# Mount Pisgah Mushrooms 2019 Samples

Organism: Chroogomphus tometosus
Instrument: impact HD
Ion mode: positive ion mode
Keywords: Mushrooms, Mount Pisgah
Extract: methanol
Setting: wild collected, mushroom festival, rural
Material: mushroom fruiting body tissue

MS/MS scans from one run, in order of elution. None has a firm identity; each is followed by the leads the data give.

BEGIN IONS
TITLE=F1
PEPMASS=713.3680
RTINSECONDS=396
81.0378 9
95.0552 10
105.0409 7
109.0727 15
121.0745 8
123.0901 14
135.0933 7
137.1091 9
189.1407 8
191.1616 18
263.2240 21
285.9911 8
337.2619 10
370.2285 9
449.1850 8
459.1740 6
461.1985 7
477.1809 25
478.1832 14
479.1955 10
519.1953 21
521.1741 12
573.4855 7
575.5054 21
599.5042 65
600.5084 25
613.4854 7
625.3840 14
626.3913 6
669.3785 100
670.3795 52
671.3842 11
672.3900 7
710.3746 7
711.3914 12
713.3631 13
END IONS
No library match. No confident formula. Neutral losses: CO2 to 669.3785.

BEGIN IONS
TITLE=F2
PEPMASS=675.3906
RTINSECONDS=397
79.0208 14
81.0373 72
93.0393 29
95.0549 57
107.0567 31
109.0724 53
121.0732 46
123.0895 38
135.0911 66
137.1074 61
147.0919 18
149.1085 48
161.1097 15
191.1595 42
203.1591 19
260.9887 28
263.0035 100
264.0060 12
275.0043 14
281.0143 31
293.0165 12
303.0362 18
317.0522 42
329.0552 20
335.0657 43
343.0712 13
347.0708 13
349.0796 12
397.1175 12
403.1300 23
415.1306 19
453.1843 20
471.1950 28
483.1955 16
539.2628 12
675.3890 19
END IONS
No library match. No confident formula. Low-mass fragments fit 147.0919 C9H11N2+, 137.1074 C8H13N2+.

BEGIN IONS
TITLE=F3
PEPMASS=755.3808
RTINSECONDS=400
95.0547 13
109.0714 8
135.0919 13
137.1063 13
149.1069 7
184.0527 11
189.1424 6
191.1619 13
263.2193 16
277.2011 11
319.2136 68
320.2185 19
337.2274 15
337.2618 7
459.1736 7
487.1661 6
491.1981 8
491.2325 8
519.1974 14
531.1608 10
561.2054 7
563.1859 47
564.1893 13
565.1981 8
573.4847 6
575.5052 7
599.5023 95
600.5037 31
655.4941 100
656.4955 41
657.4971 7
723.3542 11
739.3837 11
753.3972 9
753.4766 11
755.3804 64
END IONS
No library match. No confident formula. Neutral losses: CH4O to 723.3542. Low-mass fragments fit 149.1069 C9H13N2+.

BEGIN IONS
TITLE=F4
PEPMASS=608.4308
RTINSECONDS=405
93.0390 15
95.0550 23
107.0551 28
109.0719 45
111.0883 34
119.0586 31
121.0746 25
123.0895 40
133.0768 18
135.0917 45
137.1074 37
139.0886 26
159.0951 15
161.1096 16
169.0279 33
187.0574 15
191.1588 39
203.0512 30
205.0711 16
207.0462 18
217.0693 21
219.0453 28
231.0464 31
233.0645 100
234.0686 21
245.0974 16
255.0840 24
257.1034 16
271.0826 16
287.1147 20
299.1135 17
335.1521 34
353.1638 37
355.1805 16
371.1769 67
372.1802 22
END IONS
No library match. No confident formula. Low-mass fragments fit 137.1074 C8H13N2+.

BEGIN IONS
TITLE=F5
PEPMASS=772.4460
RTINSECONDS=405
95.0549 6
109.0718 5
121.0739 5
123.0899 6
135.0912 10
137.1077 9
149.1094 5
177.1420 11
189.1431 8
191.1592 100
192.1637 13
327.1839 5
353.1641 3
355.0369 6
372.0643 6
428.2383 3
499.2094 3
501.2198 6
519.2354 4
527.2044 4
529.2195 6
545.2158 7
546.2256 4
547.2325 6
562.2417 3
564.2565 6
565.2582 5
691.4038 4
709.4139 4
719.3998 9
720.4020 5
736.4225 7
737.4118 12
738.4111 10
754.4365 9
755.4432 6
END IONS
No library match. No confident formula. Low-mass fragments fit 137.1077 C8H13N2+.

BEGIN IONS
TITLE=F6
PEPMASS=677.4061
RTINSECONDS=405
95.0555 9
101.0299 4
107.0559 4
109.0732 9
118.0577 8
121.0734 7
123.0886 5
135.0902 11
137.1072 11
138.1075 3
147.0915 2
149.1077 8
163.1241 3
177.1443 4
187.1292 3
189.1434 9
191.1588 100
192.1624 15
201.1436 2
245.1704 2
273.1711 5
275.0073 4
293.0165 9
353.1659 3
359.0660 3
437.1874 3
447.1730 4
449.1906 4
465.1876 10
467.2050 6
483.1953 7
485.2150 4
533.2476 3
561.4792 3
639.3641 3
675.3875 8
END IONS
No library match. No confident formula. Low-mass fragments fit 149.1077 C9H13N2+, 137.1072 C8H13N2+.

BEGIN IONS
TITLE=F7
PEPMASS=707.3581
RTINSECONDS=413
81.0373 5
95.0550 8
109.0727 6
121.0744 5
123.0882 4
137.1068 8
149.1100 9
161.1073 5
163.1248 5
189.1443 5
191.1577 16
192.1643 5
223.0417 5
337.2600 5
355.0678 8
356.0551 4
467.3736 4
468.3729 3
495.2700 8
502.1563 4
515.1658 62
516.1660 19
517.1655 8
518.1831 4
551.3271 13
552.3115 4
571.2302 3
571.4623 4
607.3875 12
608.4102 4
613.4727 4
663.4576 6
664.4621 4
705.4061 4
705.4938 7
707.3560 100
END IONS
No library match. No confident formula. Low-mass fragments fit 161.1073 C10H13N2+, 137.1068 C8H13N2+.

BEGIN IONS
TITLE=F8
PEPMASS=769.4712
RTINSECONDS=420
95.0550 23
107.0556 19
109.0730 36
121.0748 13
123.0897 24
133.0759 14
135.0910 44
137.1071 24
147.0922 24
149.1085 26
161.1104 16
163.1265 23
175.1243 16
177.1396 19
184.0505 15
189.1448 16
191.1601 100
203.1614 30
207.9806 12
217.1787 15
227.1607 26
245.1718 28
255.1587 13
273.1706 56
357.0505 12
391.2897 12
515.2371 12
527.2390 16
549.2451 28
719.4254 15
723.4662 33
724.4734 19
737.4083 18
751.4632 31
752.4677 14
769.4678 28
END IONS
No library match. No confident formula. Neutral losses: CH2O2 to 723.4662. Low-mass fragments fit 137.1071 C8H13N2+, 133.0759 C8H9N2+.

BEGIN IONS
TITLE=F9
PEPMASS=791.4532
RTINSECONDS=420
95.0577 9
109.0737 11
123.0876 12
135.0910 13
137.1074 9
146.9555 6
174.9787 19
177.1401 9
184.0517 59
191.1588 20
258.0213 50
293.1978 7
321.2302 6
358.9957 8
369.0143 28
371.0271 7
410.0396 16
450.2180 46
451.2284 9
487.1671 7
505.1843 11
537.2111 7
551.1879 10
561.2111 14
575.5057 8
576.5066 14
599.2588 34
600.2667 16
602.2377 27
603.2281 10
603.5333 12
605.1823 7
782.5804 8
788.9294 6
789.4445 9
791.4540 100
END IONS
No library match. No confident formula. Low-mass fragments fit 137.1074 C8H13N2+.

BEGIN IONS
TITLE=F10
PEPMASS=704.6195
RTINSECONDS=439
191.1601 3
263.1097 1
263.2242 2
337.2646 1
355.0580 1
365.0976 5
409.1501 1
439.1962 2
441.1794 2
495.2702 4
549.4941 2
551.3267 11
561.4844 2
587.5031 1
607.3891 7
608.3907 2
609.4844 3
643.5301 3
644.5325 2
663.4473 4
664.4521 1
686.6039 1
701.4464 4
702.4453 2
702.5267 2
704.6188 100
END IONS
Best ion formula, uncertain: C42H83NNaO5+. This ion alone may not settle the call.

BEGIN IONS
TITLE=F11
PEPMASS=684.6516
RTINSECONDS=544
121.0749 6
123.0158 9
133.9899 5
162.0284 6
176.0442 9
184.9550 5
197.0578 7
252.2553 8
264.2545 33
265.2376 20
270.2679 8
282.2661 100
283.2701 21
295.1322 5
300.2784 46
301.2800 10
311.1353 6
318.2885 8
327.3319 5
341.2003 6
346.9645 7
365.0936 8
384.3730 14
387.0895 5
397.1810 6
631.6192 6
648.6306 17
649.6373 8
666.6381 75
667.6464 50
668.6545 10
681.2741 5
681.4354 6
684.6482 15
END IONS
Best ion formula, uncertain: C42H86NO5+.
